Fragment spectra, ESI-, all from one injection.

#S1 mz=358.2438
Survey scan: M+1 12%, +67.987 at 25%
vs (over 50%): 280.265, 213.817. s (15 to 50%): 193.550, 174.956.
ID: The ion is C19H36NO3S-. A better scan would help confirm this. Much of the strong signal is not assigned to this ion. Retention 153 s. CE 25.

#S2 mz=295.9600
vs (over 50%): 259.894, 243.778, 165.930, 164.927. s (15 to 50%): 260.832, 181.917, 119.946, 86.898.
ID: Likely inorganic or metal-containing ion. (p = 0.65). Retention 45 s. CE 25.

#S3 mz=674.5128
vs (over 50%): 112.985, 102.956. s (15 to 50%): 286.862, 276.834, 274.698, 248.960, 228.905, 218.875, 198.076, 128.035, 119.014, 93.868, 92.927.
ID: Likely inorganic or metal-containing ion. (p = 0.65). Retention 51 s. CE 25.

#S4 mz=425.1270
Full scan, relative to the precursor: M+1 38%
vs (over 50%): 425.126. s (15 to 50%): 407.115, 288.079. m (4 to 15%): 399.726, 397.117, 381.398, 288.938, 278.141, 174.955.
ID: Likely C.I. Pigment Red 22, Cc1ccc([N+](=O)[O-])cc1N=Nc1c(O)c(C(=O)Nc2ccccc2)cc2ccccc12 (C24H18N4O4, [M-H]-). Retention 120 s. CE 25.

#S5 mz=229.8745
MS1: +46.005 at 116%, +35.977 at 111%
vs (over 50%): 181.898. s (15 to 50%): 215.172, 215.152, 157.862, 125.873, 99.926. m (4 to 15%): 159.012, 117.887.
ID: Likely inorganic or metal-containing ion. (p = 0.80). Retention 27 s. CE 25.

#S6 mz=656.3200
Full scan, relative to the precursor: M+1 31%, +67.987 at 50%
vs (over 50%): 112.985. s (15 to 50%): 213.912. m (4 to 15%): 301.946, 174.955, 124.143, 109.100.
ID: Tentative composition C30H52NNaO11P-. This ion alone may not settle the call. Retention 90 s. CE 25.

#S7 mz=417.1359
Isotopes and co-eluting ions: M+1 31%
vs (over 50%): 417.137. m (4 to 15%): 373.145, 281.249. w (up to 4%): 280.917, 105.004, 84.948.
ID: Tentative composition C25H21O6-. Retention 111 s. CE 25.

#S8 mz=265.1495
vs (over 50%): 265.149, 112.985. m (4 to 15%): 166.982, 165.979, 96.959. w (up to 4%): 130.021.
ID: Tentative composition C12H25O4S-. A better scan would help confirm this. Much of the strong signal is not assigned to this ion. The spectrum may be mixed. Retention 60 s. CE 25.

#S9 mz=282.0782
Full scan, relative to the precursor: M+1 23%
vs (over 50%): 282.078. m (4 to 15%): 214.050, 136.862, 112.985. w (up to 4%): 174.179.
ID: Tentative composition C16H12NO4-. Retention 59 s. CE 25.

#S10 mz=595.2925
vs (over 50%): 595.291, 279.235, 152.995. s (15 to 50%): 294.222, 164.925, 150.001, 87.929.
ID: The ion is C27H48O12P-. A better scan would help confirm this. Retention 78 s. CE 25.

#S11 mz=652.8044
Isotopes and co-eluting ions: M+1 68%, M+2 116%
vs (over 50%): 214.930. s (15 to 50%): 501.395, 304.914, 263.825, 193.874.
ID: Likely inorganic or metal-containing ion. (p = 0.65). Retention 45 s. CE 25.

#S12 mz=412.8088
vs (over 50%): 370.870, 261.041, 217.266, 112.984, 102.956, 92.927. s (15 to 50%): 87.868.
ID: Likely inorganic or metal-containing ion. (p = 0.65). Retention 51 s. CE 25.

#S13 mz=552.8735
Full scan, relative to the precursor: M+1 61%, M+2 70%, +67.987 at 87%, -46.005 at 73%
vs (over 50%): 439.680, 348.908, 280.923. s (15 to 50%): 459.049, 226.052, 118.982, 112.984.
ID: Likely inorganic or metal-containing ion. (p = 0.65). Retention 33 s. CE 25.

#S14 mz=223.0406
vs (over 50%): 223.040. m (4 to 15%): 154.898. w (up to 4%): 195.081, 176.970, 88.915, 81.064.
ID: Likely inorganic or metal-containing ion. (p = 0.65) The spectrum may be mixed. Retention 61 s. CE 25.

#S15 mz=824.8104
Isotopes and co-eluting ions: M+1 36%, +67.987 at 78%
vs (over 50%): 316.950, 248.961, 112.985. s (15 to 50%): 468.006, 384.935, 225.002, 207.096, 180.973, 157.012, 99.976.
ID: Reads as salt cluster ion (C12H12O24Na9K2-). (p = 0.88). Retention 55 s. CE 25.

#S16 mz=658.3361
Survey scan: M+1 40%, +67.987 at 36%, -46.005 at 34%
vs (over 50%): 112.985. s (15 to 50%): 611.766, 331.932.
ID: Tentative composition C30H54NNaO11P-. This ion alone may not settle the call. Retention 106 s. CE 25.

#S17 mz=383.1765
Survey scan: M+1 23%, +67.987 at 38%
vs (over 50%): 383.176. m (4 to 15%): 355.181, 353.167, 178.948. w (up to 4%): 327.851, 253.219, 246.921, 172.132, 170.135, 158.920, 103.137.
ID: Precursor loses CO to 355.181, CH2O to 353.167. No confident formula. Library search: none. Retention 179 s. CE 25.

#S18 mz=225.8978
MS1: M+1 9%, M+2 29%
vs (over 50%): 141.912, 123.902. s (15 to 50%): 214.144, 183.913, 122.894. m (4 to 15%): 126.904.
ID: Likely inorganic or metal-containing ion. (p = 0.80). Retention 151 s. CE 25.

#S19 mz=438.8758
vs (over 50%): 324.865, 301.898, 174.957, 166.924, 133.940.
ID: Likely inorganic or metal-containing ion. (p = 0.65). Retention 106 s. CE 25.

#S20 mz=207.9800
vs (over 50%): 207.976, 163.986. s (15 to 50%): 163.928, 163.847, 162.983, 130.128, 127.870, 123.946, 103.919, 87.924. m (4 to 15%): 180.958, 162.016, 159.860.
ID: Likely inorganic or metal-containing ion. (p = 0.80). Retention 106 s. CE 25.

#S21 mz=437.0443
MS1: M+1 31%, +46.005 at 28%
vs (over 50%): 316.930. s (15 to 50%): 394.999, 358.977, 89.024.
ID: Likely inorganic or metal-containing ion. (p = 0.65). Retention 58 s. CE 25.

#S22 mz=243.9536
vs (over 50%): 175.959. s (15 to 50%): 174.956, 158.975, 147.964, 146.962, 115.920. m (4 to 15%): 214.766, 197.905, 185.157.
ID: Likely inorganic or metal-containing ion. (p = 0.65) The spectrum may be mixed. Retention 32 s. CE 25.

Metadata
Species: Homo sapiens
MS platform: ABI Sciex 6600 TripleTOF
Preparation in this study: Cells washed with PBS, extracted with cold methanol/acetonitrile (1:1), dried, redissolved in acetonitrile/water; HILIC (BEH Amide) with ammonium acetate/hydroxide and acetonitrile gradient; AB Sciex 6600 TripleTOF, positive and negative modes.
Material: Cultured cells
Strain: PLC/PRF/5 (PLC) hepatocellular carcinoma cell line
Genotype: wild type
Sample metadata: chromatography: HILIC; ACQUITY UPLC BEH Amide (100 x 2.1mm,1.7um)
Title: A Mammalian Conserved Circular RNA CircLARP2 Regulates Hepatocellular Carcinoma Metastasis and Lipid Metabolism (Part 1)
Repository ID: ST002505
